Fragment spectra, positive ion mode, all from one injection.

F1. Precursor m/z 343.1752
69.0343 = 0.15 <C4H5O+>
85.0291 = 0.35 <C4H5O2+>
93.0705 = 0.18 <C7H9+>
95.0498 = 0.22 <C6H7O+>
121.1016 = 0.13 <C9H13+>
137.0962 = 0.63 <C9H13O+>
145.1012 = 0.17 <C11H13+ (C6H14O7 lost)>
163.1119 = 1.00 <C11H15O+ (C6H12O6 lost)>
181.1226 = 0.18 <C11H17O2+ (C6H10O5 lost)>
193.1224 = 0.15 <C12H17O2+ (C5H10O5 lost)>
Call: Likely formula C17H26O7 ([M+H]+, ion C17H27O7+). CE 27.5.
Ranked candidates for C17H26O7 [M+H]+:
0.13 Jasmolone glucoside, CCC=CCC1=C(C)C(OC2OC(CO)C(O)C(O)C2O)CC1=O
0.87 something else

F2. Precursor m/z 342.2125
55.0552 = 0.06 <C4H7+>
57.0708 = 0.13 <C4H9+>
70.0659 = 0.20
85.0291 = 0.15 <C4H5O2+>
89.0604 = 0.36 <C4H9O2+>
97.0290 = 0.05 <C5H5O2+>
101.0967 = 0.14 <C6H13O+>
107.0708 = 0.35 <C4H11O3+>
163.1330 = 1.00 <C8H19O3+ (C6H13NO5 lost)>
229.1549 = 0.07
Call: Likely CCCCOCCOCCOC1OC(CO)C(O)C(O)C1O or a close isomer (C14H28O8, [M+NH4]+). CE 27.5.
Ranked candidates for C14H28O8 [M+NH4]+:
0.72 CCCCOCCOCCOC1OC(CO)C(O)C(O)C1O
0.28 something else

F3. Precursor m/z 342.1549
85.0291 = 0.06 <C4H5O2+>
91.0548 = 0.03
93.0706 = 0.05 <C7H9+>
103.0547 = 0.04
121.0651 = 1.00 <C8H9O+>
137.0598 = 0.04 <C8H9O2+>
138.0915 = 0.29 <C8H12NO+>
180.1020 = 0.69 <C10H14NO2+ (C6H10O5 lost)>
195.1130 = 0.05
199.0963 = 0.04 <C10H15O4+ (C6H9NO3 lost)>
Call: [M+H]+ of C16H23NO7; a weak lead is CC(=O)NCCc1ccc(OC2OC(CO)C(O)C(O)C2O)cc1 or something close to it. Class: Organooxygen compounds. CE 27.5.
Ranked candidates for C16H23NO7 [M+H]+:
0.60 CC(=O)NCCc1ccc(OC2OC(CO)C(O)C(O)C2O)cc1
0.40 something else

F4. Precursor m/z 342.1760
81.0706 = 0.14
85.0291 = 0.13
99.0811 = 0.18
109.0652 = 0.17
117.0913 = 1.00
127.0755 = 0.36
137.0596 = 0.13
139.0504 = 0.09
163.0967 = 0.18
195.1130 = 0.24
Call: Ranked ion formulas (unconfirmed): C13H28NO9+ 0.64. The first would be C13H24O9 as [M+NH4]+. Assuming C13H28NO9+: fragment formulas: 163.0967 C7H15O4+, 137.0596 C8H9O2+, 127.0755 C7H11O2+, 117.0913 C6H13O2+, 109.0652 C7H9O+, 99.0811 C6H11O+, 85.0291 C4H5O2+, 81.0706 C6H9+. CE 27.5.

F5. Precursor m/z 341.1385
137.0599 = 1.00 <C8H9O2+>
187.0756 = 0.44 <C12H11O2+ (C8H10O3 lost)>
189.0914 = 0.18 <C12H13O2+ (C8H8O3 lost)>
217.0860 = 0.27 <C13H13O3+ (C7H8O2 lost)>
248.0834 = 0.17 <C17H12O2+•>
263.1075 = 0.17 <C18H15O2+ (C2H6O3 lost)>
279.1019 = 0.16 <C18H15O3+ (C2H6O2 lost)>
291.1017 = 0.38 <C19H15O3+ (CH6O2 lost)>
311.1276 = 0.17
323.1279 = 0.32 <C20H19O4+ (H2O lost)>
Call: Likely pinoresinol, COc1cc(C2OCC3C(c4ccc(O)c(OC)c4)OCC23)ccc1O (C20H22O6, [M+H-H2O]+). CE 27.5.
Ranked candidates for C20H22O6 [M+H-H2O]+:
0.71 pinoresinol, COc1cc(C2OCC3C(c4ccc(O)c(OC)c4)OCC23)ccc1O
0.08 COc1cc(C2c3cc(O)c(OC)cc3CC3C(O)OCC23)ccc1O
0.07 COc1cc(C2c3cc(O)c(OC)cc3C(O)C3COCC23)ccc1O
0.14 something else

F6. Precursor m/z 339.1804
81.0706 = 0.47 <C6H9+>
93.0705 = 0.56 <C7H9+>
105.0703 = 0.54 <C8H9+>
139.0754 = 0.43 <C8H11O2+>
141.0547 = 1.00 <C7H9O3+ (C11H18O3 lost)>
147.1169 = 0.56 <C11H15+ (C7H12O6 lost)>
193.1225 = 0.53 <C12H17O2+ (C6H10O4 lost)>
217.1226 = 0.39 <C14H17O2+ (C4H10O4 lost)>
253.1442 = 0.35 <C14H21O4+ (C4H6O2 lost)>
339.1813 = 0.47 <C18H27O6+ (precursor)>
Call: Likely formula C18H26O6 ([M+H]+, ion C18H27O6+). CE 27.5.

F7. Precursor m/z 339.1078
91.0549 = 0.12 <C7H7+>
119.0496 = 0.28 <C8H7O+>
137.0598 = 0.02
147.0443 = 1.00 <C9H7O2+ (C7H12O6 lost)>
177.0549 = 0.02
Call: [M+H]+ of C16H18O8; a weak lead is 4-P-Coumaroylquinic acid, O=C(C=Cc1ccc(O)cc1)OC1C(O)CC(O)(C(=O)O)CC1O or something close to it. CE 27.5.
Ranked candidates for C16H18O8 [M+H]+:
0.22 O=C(C=Cc1ccc(O)cc1)OC1CC(O)(C(=O)O)CC(O)C1O
0.09 4-P-Coumaroylquinic acid, O=C(C=Cc1ccc(O)cc1)OC1C(O)CC(O)(C(=O)O)CC1O
0.04 O=C(C=Cc1ccc(O)cc1)OC1(C(=O)O)CC(O)C(O)C(O)C1
0.04 O=C(C=Cc1ccc(O)cc1)OC(=O)C1(O)CC(O)C(O)C(O)C1
0.61 something else

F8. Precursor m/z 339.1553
94.0657 = 0.35 <C6H8N+>
148.0760 = 0.31 <C9H10NO+ (C7H13NO5 lost)>
230.1175 = 0.43 <C14H16NO2+ (C2H7NO4 lost)>
258.1130 = 0.65 <C15H16NO3+ (CH7NO3 lost)>
276.1233 = 0.95 <C15H18NO4+ (CH5NO2 lost)>
285.1235 = 0.48 <C16H17N2O3+ (3 H2O lost)>
303.1339 = 0.59
304.1177 = 0.70
322.1281 = 0.46
339.1546 = 1.00 <C16H23N2O6+ (precursor)>
Call: Likely formula C16H22N2O6 ([M+H]+, ion C16H23N2O6+). CE 27.5.

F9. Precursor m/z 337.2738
55.0552 = 0.45 <C4H7+>
57.0345 = 0.24 <C3H5O+>
67.0551 = 0.81 <C5H7+>
69.0707 = 0.49 <C5H9+>
79.0550 = 0.27 <C6H7+>
81.0706 = 0.90 <C6H9+>
93.0705 = 0.22 <C7H9+>
95.0862 = 0.58 <C7H11+>
109.1016 = 0.28 <C8H13+>
337.2738 = 1.00 <C21H37O3+ (precursor)>
Call: Likely the lipid MG 18:2 (C21H38O4, [M+H-H2O]+). CE 27.5.

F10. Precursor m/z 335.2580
57.0344 = 0.23 <C3H5O+>
67.0551 = 0.92 <C5H7+>
79.0549 = 0.47 <C6H7+>
81.0706 = 0.84 <C6H9+>
91.0549 = 0.24 <C7H7+>
93.0704 = 0.51 <C7H9+>
95.0861 = 0.63 <C7H11+>
107.0860 = 0.25 <C8H11+>
109.1016 = 0.24 <C8H13+>
335.2579 = 1.00 <C21H35O3+ (precursor)>
Call: Tentatively the lipid MG 18:3 (C21H36O4, [M+H-H2O]+). CE 27.5.

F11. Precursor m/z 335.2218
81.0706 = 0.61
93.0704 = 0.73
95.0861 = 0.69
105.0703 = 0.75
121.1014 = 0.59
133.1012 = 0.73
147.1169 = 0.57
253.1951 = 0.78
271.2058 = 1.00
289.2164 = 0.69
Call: Precursor loses CH2O2 to 289.2164, CH2O2 + H2O to 271.2058. Low-mass fragments fit 147.1169 C11H15+, 133.1012 C10H13+, 121.1014 C9H13+, 105.0703 C8H9+, 95.0861 C7H11+, 93.0704 C7H9+, 81.0706 C6H9+. CE 27.5.

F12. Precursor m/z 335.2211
67.0551 = 0.17 <C5H7+>
81.0707 = 0.15 <C6H9+>
93.0706 = 0.19 <C7H9+>
95.0862 = 1.00 <C7H11+>
107.0861 = 0.15 <C8H11+>
109.1017 = 0.15 <C8H13+>
121.1015 = 0.23 <C9H13+>
135.1170 = 0.14 <C10H15+>
289.2166 = 0.28
335.2200 = 0.97 <C18H32NaO4+ (precursor)>
Call: Likely formula C18H32O4 ([M+Na]+, ion C18H32NaO4+). CE 27.5.

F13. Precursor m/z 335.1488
85.0290 = 0.11 <C4H5O2+>
159.0806 = 0.20 <C11H11O+ (C7H12O5 lost)>
174.1038 = 0.12 <C12H14O+•>
189.0914 = 0.15 <C12H13O2+ (C6H10O4 lost)>
203.1069 = 0.38 <C13H15O2+ (C5H8O4 lost)>
215.1068 = 1.00 <C14H15O2+ (C4H8O4 lost)>
257.1174 = 0.97 <C16H17O3+ (C2H6O3 lost)>
287.1292 = 0.19 <C17H19O4+ (CH4O2 lost)>
299.1319 = 0.15
335.1497 = 0.63 <C18H23O6+ (precursor)>
Call: Best ion formula, uncertain: C18H23O6+. CE 27.5.

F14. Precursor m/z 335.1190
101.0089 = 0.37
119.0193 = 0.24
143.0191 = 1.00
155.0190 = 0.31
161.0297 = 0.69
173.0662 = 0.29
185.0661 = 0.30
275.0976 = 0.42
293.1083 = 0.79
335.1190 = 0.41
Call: Precursor loses C2H2O to 293.1083, C2H4O2 to 275.0976, C6H10O5 to 173.0662. CE 27.5.

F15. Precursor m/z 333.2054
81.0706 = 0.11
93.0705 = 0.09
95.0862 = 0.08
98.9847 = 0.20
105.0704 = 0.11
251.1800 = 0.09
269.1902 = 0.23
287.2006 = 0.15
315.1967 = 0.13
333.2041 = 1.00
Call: Precursor loses H2O to 315.1967, CH2O2 to 287.2006, CH2O2 + H2O to 269.1902. Low-mass fragments fit 105.0704 C8H9+, 95.0862 C7H11+, 93.0705 C7H9+, 81.0706 C6H9+. CE 27.5.

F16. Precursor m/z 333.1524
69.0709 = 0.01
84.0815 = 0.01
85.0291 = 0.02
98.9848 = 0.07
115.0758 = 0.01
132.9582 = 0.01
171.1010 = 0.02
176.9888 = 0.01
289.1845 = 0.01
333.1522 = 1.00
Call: Precursor loses C6H10O5 to 171.1010. Low-mass fragments fit 115.0758 C6H11O2+, 85.0291 C4H5O2+, 84.0815 C5H10N+. CE 27.5.

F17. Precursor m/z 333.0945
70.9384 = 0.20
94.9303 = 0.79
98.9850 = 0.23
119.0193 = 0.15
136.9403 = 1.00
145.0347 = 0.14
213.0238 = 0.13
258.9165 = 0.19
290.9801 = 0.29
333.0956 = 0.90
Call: No confident match or formula. CE 27.5.

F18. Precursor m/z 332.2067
81.0706 = 0.11 <C6H9+>
86.0607 = 0.29 <C4H8NO+>
87.0447 = 0.28 <C4H7O2+>
98.0606 = 0.29 <C5H8NO+>
104.0710 = 0.16 <C4H10NO2+>
124.0759 = 0.15 <C7H10NO+>
149.0963 = 0.15 <C10H13O+ (C6H17NO5 lost)>
252.1589 = 0.14
288.1803 = 0.34
314.1961 = 1.00
Call: Likely formula C16H29NO6 ([M+H]+, ion C16H30NO6+). CE 27.5.

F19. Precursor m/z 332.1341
104.1075 = 0.17 <C5H14NO+>
108.0812 = 0.11 <C7H10N+>
124.0760 = 0.06 <C7H10NO+>
134.0602 = 0.44 <C8H8NO+ (C6H14O7 lost)>
150.0553 = 0.02
152.0707 = 1.00 <C8H10NO2+ (C6H12O6 lost)>
170.0813 = 0.84 <C8H12NO3+ (C6H10O5 lost)>
314.1233 = 0.04
332.1342 = 0.09 <C14H22NO8+ (precursor)>
Call: Best ion formula, uncertain: C14H22NO8+. CE 27.5.

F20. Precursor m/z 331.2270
55.0552 = 0.21 <C4H7+>
67.0551 = 0.31 <C5H7+>
81.0706 = 0.13 <C6H9+>
83.0498 = 0.26 <C5H7O+>
93.0706 = 0.13 <C7H9+>
95.0861 = 0.55 <C7H11+>
98.9847 = 1.00
105.0703 = 0.14 <C8H9+>
137.0963 = 0.64 <C9H13O+ (C12H18O2 lost)>
231.1743 = 0.18 <C16H23O+ (C5H8O2 lost)>
Call: Likely formula C21H30O3 ([M+H]+, ion C21H31O3+). CE 27.5.

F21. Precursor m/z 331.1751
81.0706 = 0.34 <C6H9+>
93.0704 = 0.25 <C7H9+>
98.9847 = 0.66
105.0703 = 0.18 <C8H9+>
107.0860 = 0.81 <C8H11+>
109.0653 = 0.29 <C7H9O+>
121.1016 = 0.18 <C9H13+>
135.1170 = 0.36 <C10H15+ (C6H12O7 lost)>
163.1118 = 0.65 <C11H15O+ (C5H12O6 lost)>
181.1224 = 1.00 <C11H17O2+ (C5H10O5 lost)>
Call: Likely formula C16H26O7 ([M+H]+, ion C16H27O7+). CE 27.5.

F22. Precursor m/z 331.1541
91.0548 = 0.38 <C7H7+>
98.9847 = 0.97
137.0599 = 0.90 <C8H9O2+ (C11H14O3 lost)>
151.0755 = 1.00 <C9H11O2+ (C10H12O3 lost)>
163.0756 = 0.24 <C10H11O2+ (C9H12O3 lost)>
189.0912 = 0.36 <C12H13O2+ (C7H10O3 lost)>
195.0808 = 0.27 <C14H11O+ (C5H12O4 lost)>
227.1066 = 0.31 <C15H15O2+ (C4H8O3 lost)>
255.1019 = 0.32 <C16H15O3+ (C3H8O2 lost)>
287.1277 = 0.41 <C17H19O4+ (C2H4O lost)>
Call: Likely formula C19H22O5 ([M+H]+, ion C19H23O5+). CE 27.5.

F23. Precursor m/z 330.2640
55.0550 = 0.12 <C4H7+>
67.0551 = 0.19 <C5H7+>
69.0708 = 0.20 <C5H9+>
79.0550 = 0.16 <C6H7+>
81.0706 = 0.25 <C6H9+>
93.0705 = 0.19 <C7H9+>
95.0861 = 0.26 <C7H11+>
98.9847 = 1.00
121.1019 = 0.17 <C9H13+>
270.2302 = 0.25
Call: Likely formula C18H32O4 ([M+NH4]+, ion C18H36NO4+). CE 27.5.

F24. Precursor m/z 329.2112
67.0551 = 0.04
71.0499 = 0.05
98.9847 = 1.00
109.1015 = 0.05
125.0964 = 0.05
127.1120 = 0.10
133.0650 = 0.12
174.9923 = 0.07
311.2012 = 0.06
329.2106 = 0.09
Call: The ion is C21H29O3+. Some main peaks are unassigned, so the spectrum may be mixed. CE 27.5.

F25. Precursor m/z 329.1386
81.0706 = 0.20 <C6H9+>
98.9847 = 1.00
147.0806 = 0.25 <C10H11O+ (C9H10O4 lost)>
175.0757 = 0.24 <C11H11O2+ (C8H10O3 lost)>
195.0807 = 0.23 <C14H11O+ (C5H10O4 lost)>
203.0704 = 0.66 <C12H11O3+ (C7H10O2 lost)>
223.0755 = 0.34 <C15H11O2+ (C4H10O3 lost)>
265.1223 = 0.42 <C18H17O2+ (CH2O2 + H2O lost)>
283.1331 = 0.48 <C18H19O3+ (CH2O2 lost)>
311.1280 = 0.25 <C19H19O4+ (H2O lost)>
Call: The ion is C19H21O5+. CE 27.5.
Ranked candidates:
0.16 Abyssomicin C atrop, CC1CC(C)C(=O)C2=C3OC4C(C)CC3(OC2=O)C(C=CC1=O)C4O as [M+H-H2O]+
0.07 abyssomicin 2, CC1CCC(=O)C2=C3OC4(C)C(C)CC3(OC2=O)C(C=CC1=O)C4O as [M+H-H2O]+
0.05 4,5-bis(2-methoxyphenyl)-5-oxopentanoic acid, COc1ccccc1C(=O)C(CCC(=O)O)c1ccccc1OC as [M+H]+
0.04 Teucvin, CC1CC2OC(=O)C3=C2C(CCC3)C12CC(c1ccoc1)OC2=O as [M+H]+
0.68 something else

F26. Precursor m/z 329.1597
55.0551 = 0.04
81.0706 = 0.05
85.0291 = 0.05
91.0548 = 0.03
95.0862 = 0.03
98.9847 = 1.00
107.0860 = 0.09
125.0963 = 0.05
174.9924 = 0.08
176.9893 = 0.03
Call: Best ion formula, uncertain: C16H25O7+. This spectrum alone may not be enough to confirm it. Some main peaks are unassigned, so the spectrum may be mixed. CE 27.5.

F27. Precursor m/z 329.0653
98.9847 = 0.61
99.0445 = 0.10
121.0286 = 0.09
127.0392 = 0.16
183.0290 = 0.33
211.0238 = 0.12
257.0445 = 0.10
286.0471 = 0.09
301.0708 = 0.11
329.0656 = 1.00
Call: Precursor loses CO to 301.0708. Low-mass fragments fit 127.0392 C6H7O3+, 99.0445 C5H7O2+. CE 27.5.

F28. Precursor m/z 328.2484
55.0551 = 0.31 <C4H7+>
79.0550 = 0.16 <C6H7+>
83.0863 = 0.18 <C6H11+>
97.1018 = 0.41 <C7H13+>
98.9848 = 1.00
107.0860 = 0.50 <C8H11+>
125.0964 = 0.34 <C8H13O+>
189.1123 = 0.46 <C9H17O4+ (C9H17N lost)>
275.2009 = 0.36 <C18H27O2+ (2 H2O + NH3 lost)>
285.1853 = 0.14
Call: The ion is C18H34NO4+. CE 27.5.

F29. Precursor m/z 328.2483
67.0551 = 0.27 <C5H7+>
79.0550 = 0.17 <C6H7+>
81.0705 = 0.17 <C6H9+>
91.0549 = 0.13 <C7H7+>
93.0703 = 0.16 <C7H9+>
95.0861 = 0.13 <C7H11+>
98.9847 = 1.00
107.0862 = 0.13 <C8H11+>
109.1015 = 0.13 <C8H13+>
229.1229 = 0.17
Call: Likely formula C18H30O4 ([M+NH4]+, ion C18H34NO4+). CE 27.5.

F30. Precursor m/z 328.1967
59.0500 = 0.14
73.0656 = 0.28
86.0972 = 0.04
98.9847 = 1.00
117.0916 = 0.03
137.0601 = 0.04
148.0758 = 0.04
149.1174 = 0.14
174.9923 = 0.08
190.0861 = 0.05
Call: Likely formula C13H26O8 ([M+NH4]+, ion C13H30NO8+). Some main peaks are unassigned, so the spectrum may be mixed. CE 27.5.

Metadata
Species named by the depositors: Helianthus annuus
Instrument: Q Exactive
Project: Reference metabolome of Helianthus annuus, several tissues, redundant spectra removed
